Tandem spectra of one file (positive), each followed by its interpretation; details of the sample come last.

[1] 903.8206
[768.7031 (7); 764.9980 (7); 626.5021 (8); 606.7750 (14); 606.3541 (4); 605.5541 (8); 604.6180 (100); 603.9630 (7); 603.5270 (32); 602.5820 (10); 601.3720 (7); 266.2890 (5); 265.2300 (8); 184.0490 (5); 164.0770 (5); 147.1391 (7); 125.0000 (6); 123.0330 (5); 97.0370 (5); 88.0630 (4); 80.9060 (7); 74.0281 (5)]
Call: Best ion formula, uncertain: C57H108NO6+. The selected precursor is its M+1 isotope peak. Retention time: 49.3 min.

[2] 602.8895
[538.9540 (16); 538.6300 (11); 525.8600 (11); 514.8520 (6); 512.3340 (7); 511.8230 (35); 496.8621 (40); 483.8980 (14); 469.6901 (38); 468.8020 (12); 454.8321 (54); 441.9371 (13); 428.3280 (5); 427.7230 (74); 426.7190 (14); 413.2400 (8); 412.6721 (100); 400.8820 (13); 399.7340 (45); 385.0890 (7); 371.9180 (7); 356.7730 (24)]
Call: Reads as inorganic or metal-containing ion. Retention time: 49.3 min.

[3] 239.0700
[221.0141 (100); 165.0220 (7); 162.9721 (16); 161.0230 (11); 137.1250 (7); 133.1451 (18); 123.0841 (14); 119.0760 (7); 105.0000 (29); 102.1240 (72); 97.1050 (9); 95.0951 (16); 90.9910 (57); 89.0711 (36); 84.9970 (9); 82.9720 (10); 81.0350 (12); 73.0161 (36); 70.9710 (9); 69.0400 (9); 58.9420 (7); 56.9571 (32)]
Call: Losses from the precursor: C6H6 to 161.0230. Retention time: 49.3 min.

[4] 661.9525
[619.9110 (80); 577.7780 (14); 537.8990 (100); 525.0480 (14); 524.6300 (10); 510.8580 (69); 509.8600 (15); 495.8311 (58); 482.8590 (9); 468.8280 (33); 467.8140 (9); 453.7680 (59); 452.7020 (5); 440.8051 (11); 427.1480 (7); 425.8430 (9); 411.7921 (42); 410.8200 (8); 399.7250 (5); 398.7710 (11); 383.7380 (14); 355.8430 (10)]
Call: Reads as inorganic or metal-containing ion. Retention time: 49.3 min.

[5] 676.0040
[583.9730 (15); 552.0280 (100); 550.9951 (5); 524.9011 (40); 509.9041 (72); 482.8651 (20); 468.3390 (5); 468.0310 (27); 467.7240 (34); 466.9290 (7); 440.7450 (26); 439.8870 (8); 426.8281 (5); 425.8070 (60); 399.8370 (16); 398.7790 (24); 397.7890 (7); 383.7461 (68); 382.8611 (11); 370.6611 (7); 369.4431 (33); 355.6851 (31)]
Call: Reads as inorganic or metal-containing ion. Retention time: 49.3 min.

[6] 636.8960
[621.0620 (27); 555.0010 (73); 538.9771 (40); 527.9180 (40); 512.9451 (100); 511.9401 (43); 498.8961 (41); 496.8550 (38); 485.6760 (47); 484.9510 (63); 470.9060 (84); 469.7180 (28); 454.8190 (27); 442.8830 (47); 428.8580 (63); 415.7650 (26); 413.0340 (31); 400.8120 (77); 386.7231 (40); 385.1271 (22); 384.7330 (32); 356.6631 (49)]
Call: Reads as inorganic or metal-containing ion. Retention time: 49.3 min.

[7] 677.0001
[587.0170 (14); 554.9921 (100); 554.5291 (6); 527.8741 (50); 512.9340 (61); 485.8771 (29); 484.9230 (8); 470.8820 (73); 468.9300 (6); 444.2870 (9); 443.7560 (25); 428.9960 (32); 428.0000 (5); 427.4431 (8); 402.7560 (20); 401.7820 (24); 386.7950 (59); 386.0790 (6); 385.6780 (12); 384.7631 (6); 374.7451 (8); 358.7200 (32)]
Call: Reads as inorganic or metal-containing ion. Retention time: 49.3 min.

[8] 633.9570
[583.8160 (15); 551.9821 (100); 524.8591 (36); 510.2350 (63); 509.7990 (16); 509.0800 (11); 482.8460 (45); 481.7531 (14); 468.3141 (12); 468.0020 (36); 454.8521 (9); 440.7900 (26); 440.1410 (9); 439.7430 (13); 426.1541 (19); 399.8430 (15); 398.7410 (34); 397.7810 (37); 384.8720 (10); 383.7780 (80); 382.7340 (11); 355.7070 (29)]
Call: Reads as inorganic or metal-containing ion. Retention time: 49.3 min.

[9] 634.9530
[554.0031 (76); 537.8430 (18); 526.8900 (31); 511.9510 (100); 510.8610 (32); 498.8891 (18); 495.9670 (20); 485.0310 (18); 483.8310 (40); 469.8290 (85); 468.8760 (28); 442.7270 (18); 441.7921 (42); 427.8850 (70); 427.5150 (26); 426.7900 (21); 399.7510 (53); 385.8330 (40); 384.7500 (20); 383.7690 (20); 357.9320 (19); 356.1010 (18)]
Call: Reads as inorganic or metal-containing ion. Retention time: 49.3 min.

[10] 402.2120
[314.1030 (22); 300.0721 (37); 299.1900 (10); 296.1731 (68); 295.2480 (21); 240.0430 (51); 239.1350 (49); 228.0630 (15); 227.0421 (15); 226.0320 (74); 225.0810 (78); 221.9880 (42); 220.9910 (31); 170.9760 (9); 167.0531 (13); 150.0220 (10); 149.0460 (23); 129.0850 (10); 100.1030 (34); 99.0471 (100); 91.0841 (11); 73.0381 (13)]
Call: Best ion formula, uncertain: C19H32NO8+. Some main peaks are unassigned, so the spectrum may be mixed. Retention time: 49.3 min.

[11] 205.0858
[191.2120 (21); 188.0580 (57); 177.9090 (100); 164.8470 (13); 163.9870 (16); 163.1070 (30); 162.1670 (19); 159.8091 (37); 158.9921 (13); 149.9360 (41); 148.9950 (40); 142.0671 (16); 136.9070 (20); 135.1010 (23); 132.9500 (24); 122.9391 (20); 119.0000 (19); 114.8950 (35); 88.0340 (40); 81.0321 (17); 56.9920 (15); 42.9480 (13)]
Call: Losses from the precursor: NH3 to 188.0580. Retention time: 49.3 min.

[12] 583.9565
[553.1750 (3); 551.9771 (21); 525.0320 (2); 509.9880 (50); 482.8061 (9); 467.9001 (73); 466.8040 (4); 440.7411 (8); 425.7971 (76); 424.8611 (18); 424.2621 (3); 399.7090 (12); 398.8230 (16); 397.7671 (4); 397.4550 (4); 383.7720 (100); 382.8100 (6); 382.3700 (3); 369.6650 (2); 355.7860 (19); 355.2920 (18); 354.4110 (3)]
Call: Reads as inorganic or metal-containing ion. Retention time: 49.3 min.

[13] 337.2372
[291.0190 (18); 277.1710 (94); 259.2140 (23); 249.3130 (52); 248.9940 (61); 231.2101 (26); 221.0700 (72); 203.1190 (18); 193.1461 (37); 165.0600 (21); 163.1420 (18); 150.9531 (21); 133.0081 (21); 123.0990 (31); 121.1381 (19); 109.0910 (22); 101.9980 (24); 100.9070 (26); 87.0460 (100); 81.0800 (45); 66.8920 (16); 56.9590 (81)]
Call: Best ion formula, uncertain: C20H33O4+. Some main peaks are unassigned, so the spectrum may be mixed. Retention time: 49.3 min.

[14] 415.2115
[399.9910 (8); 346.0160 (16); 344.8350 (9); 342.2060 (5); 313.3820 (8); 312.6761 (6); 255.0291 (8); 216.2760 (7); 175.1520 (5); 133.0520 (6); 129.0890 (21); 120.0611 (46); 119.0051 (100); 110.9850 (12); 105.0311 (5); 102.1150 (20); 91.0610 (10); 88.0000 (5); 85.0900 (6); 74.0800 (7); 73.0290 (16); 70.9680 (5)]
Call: Best ion formula, uncertain: C24H31O6+. This scan alone may not settle the call. Some main peaks are unassigned, so the spectrum may be mixed. Retention time: 49.3 min.

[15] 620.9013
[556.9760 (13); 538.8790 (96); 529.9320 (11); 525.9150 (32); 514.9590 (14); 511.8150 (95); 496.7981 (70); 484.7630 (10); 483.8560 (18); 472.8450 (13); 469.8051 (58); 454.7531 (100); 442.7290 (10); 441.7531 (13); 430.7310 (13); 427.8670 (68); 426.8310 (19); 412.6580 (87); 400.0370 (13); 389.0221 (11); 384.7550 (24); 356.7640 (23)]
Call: Reads as inorganic or metal-containing ion. Retention time: 49.3 min.

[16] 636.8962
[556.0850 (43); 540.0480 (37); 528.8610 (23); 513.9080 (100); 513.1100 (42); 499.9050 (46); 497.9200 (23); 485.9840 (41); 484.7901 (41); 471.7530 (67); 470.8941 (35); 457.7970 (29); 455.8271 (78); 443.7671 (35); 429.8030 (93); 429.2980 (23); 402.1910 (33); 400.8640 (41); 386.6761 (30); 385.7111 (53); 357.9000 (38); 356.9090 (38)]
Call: Reads as inorganic or metal-containing ion. Retention time: 49.3 min.

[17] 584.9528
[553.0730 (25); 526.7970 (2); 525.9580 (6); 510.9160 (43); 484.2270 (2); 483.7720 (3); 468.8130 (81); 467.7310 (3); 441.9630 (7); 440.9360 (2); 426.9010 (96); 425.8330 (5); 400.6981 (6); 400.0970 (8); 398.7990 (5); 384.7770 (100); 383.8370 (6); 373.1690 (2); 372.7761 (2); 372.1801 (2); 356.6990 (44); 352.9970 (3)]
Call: Reads as inorganic or metal-containing ion. Retention time: 49.3 min.

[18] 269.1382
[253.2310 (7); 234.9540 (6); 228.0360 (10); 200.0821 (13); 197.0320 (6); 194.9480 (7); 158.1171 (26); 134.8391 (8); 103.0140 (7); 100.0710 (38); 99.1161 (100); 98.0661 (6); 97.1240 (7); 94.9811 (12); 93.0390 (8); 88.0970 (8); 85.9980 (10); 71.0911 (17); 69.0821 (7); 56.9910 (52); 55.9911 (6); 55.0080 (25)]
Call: Best ion formula, uncertain: C14H21O5+. Some main peaks are unassigned, so the spectrum may be mixed. Retention time: 49.3 min.

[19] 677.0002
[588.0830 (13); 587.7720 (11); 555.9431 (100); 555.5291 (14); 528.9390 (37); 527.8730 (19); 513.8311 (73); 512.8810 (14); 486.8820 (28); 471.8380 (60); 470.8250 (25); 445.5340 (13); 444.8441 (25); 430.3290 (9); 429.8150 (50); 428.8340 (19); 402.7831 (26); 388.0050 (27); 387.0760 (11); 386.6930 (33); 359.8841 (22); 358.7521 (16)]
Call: Reads as inorganic or metal-containing ion. Retention time: 49.3 min.

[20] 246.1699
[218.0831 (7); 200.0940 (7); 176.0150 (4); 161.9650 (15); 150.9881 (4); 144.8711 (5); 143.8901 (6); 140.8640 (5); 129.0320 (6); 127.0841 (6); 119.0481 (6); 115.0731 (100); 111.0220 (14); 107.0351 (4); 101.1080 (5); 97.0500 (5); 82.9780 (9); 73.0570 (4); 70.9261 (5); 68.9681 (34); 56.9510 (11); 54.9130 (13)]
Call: Best ion formula, uncertain: C12H24NO4+. Some main peaks are unassigned, so the spectrum may be mixed. Retention time: 49.3 min.

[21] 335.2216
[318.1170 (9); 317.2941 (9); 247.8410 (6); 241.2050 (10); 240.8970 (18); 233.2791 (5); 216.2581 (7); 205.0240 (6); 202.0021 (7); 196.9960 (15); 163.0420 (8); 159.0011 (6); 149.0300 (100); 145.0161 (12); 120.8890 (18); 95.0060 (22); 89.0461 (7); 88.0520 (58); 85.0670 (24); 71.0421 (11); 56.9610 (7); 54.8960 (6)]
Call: Best ion formula, uncertain: C20H31O4+. Retention time: 49.3 min.

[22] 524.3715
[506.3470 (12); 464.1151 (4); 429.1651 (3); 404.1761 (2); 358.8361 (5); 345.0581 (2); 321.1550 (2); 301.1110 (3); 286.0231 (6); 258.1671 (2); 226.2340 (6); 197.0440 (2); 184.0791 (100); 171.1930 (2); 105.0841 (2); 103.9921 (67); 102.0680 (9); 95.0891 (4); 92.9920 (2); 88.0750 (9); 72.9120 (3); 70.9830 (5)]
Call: The ion is C26H55NO7P+. This scan alone may not settle the call. Some main peaks are unassigned, so the spectrum may be mixed. Retention time: 49.3 min.

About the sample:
Species: Homo sapiens
Acquired on: Orbitrap Eclipse
Sample: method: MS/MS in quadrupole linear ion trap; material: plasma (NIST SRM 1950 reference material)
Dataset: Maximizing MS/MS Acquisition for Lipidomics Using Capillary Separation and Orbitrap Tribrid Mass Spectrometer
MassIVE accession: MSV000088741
